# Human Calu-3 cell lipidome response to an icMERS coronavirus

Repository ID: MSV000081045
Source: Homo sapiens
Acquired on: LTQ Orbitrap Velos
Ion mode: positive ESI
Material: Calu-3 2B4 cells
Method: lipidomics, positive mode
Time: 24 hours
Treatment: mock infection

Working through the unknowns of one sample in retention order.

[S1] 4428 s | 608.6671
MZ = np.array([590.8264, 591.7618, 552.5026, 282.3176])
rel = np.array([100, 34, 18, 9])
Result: Best ion formula, uncertain: C41H86NO+.

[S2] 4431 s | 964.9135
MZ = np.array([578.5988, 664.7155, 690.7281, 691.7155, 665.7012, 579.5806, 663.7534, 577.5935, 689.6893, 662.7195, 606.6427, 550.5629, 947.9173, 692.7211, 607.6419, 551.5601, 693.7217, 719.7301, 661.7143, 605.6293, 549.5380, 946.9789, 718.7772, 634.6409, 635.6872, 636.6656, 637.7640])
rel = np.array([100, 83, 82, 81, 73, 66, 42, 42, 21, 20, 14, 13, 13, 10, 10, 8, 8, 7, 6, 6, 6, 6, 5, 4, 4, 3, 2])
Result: Best ion formula, uncertain: C61H120NO6+. What was isolated is the M+2 isotope of that ion.

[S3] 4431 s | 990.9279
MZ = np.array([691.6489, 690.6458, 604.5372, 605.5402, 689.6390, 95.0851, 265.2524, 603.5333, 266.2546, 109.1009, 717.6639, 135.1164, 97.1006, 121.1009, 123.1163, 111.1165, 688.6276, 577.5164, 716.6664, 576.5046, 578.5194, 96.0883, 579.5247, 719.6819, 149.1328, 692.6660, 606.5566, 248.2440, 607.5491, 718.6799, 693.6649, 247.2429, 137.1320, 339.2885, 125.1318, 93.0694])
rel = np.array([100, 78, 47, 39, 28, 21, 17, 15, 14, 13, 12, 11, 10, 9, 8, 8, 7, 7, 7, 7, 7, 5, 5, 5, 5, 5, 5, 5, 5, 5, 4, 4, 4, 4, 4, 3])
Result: Small ions: 149.1328 C11H17+, 135.1164 C10H15+, 123.1163 C9H15+, 121.1009 C9H13+, 111.1165 C8H15+, 109.1009 C8H13+, 97.1006 C7H13+, 95.0851 C7H11+.
